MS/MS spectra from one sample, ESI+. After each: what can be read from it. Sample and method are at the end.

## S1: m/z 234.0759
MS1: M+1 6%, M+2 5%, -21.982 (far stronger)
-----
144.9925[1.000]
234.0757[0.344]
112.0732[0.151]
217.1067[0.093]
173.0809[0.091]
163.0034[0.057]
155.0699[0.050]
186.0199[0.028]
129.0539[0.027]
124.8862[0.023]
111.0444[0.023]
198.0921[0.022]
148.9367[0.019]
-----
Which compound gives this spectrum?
[M+Na]+ of C7H17NO4S; best candidate, uncertain: C[N+](C)(CCO)CCCS(=O)(=O)[O-]. Observed at 1285 s. CE 35.
Structure candidates for C7H17NO4S [M+Na]+, most likely first: 59% C[N+](C)(CCO)CCCS(=O)(=O)[O-]; 41% other
Fragment ions: 112.0732: C4H11NNaO+; 144.9925: C3H6NaO3S+ (loss of C4H11NO); 163.0034: C3H8NaO4S+ (loss of C4H9N); 234.0757: C7H17NNaO4S+ (precursor)

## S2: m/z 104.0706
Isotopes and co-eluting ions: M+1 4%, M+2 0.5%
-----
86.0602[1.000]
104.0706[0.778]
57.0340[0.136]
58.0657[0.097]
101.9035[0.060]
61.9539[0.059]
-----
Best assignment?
[M+H]+ of C4H9NO2; best candidate, uncertain: 3-aminoisobutanoic acid, CC(CN)C(=O)O. Observed at 1279 s. CE 35.
Structure candidates for C4H9NO2 [M+H]+, most likely first: 62% 3-aminoisobutanoic acid, CC(CN)C(=O)O; 38% other
Fragment ions: 57.0340: C3H5O+ (loss of CH5NO); 58.0657: C3H8N+ (loss of CH2O2); 86.0602: C4H8NO+ (loss of H2O); 104.0706: C4H10NO2+ (precursor)

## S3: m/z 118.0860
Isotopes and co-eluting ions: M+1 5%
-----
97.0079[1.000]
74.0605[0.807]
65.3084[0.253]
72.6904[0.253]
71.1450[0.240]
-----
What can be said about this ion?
Composition C5H12NO2+; not identified further. This scan alone may not settle the call. Some main peaks are unassigned, so the spectrum may be mixed. Observed at 1275 s. CE 35.

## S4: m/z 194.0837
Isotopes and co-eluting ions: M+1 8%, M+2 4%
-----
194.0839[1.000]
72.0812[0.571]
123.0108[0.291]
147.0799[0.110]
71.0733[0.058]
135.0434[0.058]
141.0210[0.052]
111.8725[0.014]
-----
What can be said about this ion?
Ion formula probably C7H16NO3S+. Observed at 1268 s. CE 35.
Fragment ions: 72.0812: C4H10N+; 123.0108: C3H7O3S+ (loss of C4H9N); 194.0839: C7H16NO3S+ (precursor)

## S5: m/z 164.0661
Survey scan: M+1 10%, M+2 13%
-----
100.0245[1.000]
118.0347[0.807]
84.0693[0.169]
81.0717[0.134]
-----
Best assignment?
Reads as magnesium adduct ion (MgC6H10N3O+). This scan alone may not settle the call. Observed at 1279 s. CE 35.

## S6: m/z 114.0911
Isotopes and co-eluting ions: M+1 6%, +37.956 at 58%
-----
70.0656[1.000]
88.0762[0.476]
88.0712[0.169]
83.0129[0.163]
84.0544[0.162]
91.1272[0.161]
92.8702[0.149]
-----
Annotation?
Ion formula probably C6H12NO+. Observed at 1272 s. CE 35.
Structure candidates for C6H11NO [M+H]+, most likely first: 28% 2,4,5-trimethyl-2,5-dihydro-1,3-oxazole, CC1=NC(C)OC1C; 72% other
Fragment ions: 70.0656: C4H8N+ (loss of C2H4O); 88.0762: C4H10NO+ (loss of C2H2)

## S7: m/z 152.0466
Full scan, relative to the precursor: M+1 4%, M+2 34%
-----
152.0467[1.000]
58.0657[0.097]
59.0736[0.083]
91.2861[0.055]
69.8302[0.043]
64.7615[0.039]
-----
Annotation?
Composition C6H11KNO+; not identified further. This ion alone may not settle the call. Observed at 1268 s. CE 35.
Fragment ions: 58.0657: C3H8N+ (loss of C3H3KO); 152.0467: C6H11KNO+ (precursor)

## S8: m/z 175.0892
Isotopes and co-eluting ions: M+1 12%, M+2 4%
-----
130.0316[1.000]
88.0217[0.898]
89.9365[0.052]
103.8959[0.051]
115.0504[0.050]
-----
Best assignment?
C7H15N2OS+; most likely C7H14N2OS as [M+H]+. No structure assigned. Observed at 1265 s. CE 35.
Fragment ions: 88.0217: C3H6NS+ (loss of C4H9NO); 130.0316: C5H8NOS+ (loss of C2H7N)

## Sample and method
Organism: Mus musculus
Mass spectrometer: Thermo Q Exactive Orbitrap
Run details: treatment: 13C-glucose infusion of dam for 3 hours; material: fetal brain; health: diabetic pregnancy (hyperglycemic); genotype: Akita diabetic dam; time: embryonic day 15
Data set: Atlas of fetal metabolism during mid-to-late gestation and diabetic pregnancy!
